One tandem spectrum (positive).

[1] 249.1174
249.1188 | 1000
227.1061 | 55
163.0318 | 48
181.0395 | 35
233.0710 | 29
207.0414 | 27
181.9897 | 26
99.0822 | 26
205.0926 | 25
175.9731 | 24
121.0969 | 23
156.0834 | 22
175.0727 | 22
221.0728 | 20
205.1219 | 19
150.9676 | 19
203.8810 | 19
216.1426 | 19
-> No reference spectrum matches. Formula: undetermined. Fragments with one fitting formula: 121.0969 C4H13N2O2+. It comes off at 60 s.

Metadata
Species: Homo sapiens
MS platform: maXis
Material: feces (swab extract)
Method: RP C18 LC-MS/MS positive, maXis qTOF
Extract: 90% ethanol
Data set: AMG 500 antibiotics 09222016
Keywords: Fecal, American Gut, antibiotic
